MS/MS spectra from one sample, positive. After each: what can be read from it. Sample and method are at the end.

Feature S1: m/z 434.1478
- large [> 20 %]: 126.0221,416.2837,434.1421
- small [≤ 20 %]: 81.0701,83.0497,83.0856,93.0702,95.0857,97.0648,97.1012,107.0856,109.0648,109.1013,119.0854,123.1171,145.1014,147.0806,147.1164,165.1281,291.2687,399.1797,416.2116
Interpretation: By mass alone: 123.1171 C9H15+, 119.0854 C9H11+, 109.1013 C8H13+, 107.0856 C8H11+, 97.1012 C7H13+, 97.0648 C6H9O+, 95.0857 C7H11+, 93.0702 C7H9+, 83.0856 C6H11+, 83.0497 C5H7O+, 81.0701 C6H9+. Formula: undetermined. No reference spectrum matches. Elutes at 476 s.

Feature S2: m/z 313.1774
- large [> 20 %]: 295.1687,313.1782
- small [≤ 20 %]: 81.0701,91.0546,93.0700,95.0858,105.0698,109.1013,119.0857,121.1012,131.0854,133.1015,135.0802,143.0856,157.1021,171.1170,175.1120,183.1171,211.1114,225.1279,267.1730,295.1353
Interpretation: By mass alone: 171.1170 C13H15+, 143.0856 C11H11+, 135.0802 C9H11O+, 131.0854 C10H11+, 119.0857 C9H11+, 109.1013 C8H13+, 105.0698 C8H9+, 95.0858 C7H11+, 93.0700 C7H9+, 91.0546 C7H7+, 81.0701 C6H9+. Formula: undetermined. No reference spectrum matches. Elutes at 470 s.

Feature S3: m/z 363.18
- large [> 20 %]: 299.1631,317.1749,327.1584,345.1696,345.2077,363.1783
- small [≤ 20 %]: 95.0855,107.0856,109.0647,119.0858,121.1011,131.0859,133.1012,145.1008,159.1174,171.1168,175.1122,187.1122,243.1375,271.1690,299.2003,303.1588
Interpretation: By mass alone: 171.1168 C13H15+, 131.0859 C10H11+, 119.0858 C9H11+, 109.0647 C7H9O+, 107.0856 C8H11+, 95.0855 C7H11+. Formula: undetermined. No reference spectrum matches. Elutes at 481 s.

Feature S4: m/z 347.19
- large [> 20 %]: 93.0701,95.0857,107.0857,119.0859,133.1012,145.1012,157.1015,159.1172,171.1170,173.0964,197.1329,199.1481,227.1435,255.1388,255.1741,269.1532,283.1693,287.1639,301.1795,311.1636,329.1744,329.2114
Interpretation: Likely calcium adduct ion: CaC16H34NO2Cl+. (p = 0.64). Elutes at 477 s.

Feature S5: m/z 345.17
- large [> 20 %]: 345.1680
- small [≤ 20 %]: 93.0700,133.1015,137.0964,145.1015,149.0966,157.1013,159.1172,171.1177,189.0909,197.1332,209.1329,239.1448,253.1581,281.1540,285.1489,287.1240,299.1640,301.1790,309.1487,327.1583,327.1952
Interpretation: By mass alone: 149.0966 C10H13O+, 137.0964 C9H13O+, 93.0700 C7H9+. Formula: undetermined. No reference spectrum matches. Elutes at 480 s.

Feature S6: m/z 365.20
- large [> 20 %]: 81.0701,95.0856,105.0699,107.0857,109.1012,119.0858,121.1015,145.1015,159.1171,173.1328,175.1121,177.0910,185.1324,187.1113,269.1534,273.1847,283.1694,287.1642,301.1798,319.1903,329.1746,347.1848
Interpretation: By mass alone: 173.1328 C13H17+, 119.0858 C9H11+, 109.1012 C8H13+, 107.0857 C8H11+, 105.0699 C8H9+, 95.0856 C7H11+, 81.0701 C6H9+. Formula: undetermined. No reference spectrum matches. Elutes at 470 s.

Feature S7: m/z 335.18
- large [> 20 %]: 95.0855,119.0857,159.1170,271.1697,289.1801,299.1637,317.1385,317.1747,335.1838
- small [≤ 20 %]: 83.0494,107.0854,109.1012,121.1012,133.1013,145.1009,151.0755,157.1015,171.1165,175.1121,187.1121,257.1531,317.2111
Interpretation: Likely calcium adduct ion: CaC14H33NO3S+. (p = 0.58). Elutes at 472 s.

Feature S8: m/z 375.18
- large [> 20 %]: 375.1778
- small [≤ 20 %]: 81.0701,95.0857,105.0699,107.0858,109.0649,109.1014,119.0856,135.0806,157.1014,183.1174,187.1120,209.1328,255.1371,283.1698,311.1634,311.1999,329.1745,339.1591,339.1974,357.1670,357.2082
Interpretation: By mass alone: 135.0806 C9H11O+, 119.0856 C9H11+, 109.1014 C8H13+, 109.0649 C7H9O+, 107.0858 C8H11+, 105.0699 C8H9+, 95.0857 C7H11+, 81.0701 C6H9+. Formula: undetermined. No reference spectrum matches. Elutes at 476 s.

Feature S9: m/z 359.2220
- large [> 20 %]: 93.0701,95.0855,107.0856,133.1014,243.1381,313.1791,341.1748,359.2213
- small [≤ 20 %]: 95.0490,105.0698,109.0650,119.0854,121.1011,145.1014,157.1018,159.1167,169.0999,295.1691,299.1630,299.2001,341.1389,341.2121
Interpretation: By mass alone: 119.0854 C9H11+, 109.0650 C7H9O+, 107.0856 C8H11+, 105.0698 C8H9+, 95.0855 C7H11+, 95.0490 C6H7O+, 93.0701 C7H9+. Formula: undetermined. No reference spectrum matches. Elutes at 487 s.

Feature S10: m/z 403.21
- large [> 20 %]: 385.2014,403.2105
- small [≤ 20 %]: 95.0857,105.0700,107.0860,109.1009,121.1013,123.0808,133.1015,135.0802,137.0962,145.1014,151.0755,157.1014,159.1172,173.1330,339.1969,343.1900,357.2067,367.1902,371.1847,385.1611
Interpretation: By mass alone: 173.1330 C13H17+, 151.0755 C9H11O2+, 137.0962 C9H13O+, 135.0802 C9H11O+, 123.0808 C8H11O+, 109.1009 C8H13+, 107.0860 C8H11+, 105.0700 C8H9+, 95.0857 C7H11+. Formula: undetermined. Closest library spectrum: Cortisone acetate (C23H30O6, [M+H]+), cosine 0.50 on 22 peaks; too weak to name it. Elutes at 483 s.

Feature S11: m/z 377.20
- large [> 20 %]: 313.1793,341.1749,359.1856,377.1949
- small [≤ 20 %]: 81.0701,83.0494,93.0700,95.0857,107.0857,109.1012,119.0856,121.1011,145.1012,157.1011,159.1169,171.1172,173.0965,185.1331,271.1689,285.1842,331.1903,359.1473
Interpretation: By mass alone: 171.1172 C13H15+, 119.0856 C9H11+, 109.1012 C8H13+, 107.0857 C8H11+, 95.0857 C7H11+, 93.0700 C7H9+, 83.0494 C5H7O+, 81.0701 C6H9+. Formula: undetermined. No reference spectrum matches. Elutes at 472 s.

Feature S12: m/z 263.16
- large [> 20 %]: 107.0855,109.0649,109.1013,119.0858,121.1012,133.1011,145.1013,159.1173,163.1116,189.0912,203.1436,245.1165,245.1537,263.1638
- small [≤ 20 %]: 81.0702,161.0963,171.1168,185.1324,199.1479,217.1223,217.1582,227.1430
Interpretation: By mass alone: 109.1013 C8H13+, 109.0649 C7H9O+, 107.0855 C8H11+, 81.0702 C6H9+. Formula: undetermined. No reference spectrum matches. Elutes at 482 s.

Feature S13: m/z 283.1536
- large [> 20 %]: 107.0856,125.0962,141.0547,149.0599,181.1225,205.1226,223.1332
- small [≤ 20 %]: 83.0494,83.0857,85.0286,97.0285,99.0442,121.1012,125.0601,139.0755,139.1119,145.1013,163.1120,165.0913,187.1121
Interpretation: By mass alone: 165.0913 C10H13O2+, 141.0547 C7H9O3+, 139.1119 C9H15O+, 139.0755 C8H11O2+, 125.0962 C8H13O+, 107.0856 C8H11+, 85.0286 C4H5O2+, 83.0857 C6H11+. Formula: undetermined. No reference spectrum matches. Elutes at 473 s.

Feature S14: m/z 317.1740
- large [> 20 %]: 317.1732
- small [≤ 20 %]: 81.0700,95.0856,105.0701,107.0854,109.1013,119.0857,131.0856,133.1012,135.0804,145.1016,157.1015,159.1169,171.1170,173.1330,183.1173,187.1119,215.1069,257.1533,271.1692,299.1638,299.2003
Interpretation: By mass alone: 173.1330 C13H17+, 171.1170 C13H15+, 135.0804 C9H11O+, 131.0856 C10H11+, 119.0857 C9H11+, 109.1013 C8H13+, 107.0854 C8H11+, 105.0701 C8H9+, 95.0856 C7H11+, 81.0700 C6H9+. Formula: undetermined. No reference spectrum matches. Elutes at 481 s.

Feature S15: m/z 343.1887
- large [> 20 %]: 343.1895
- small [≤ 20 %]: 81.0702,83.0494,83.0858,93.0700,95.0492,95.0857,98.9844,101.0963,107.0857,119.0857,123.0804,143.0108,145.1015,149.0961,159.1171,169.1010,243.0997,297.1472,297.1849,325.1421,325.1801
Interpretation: By mass alone: 169.1010 C13H13+, 149.0961 C10H13O+, 123.0804 C8H11O+, 119.0857 C9H11+, 107.0857 C8H11+, 101.0963 C6H13O+, 95.0857 C7H11+, 95.0492 C6H7O+, 93.0700 C7H9+, 83.0858 C6H11+, 83.0494 C5H7O+, 81.0702 C6H9+. Formula: undetermined. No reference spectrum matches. Elutes at 490 s.

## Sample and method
Source given for the study: environmental samples
MS platform: Q Exactive
Study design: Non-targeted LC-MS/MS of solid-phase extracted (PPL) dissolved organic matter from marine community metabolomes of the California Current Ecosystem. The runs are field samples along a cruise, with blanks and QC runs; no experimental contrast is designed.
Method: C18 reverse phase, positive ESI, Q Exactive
Material: seawater dissolved organic matter
Latitude and longitude as deposited: 34.85 N, 121.51 W
Extract: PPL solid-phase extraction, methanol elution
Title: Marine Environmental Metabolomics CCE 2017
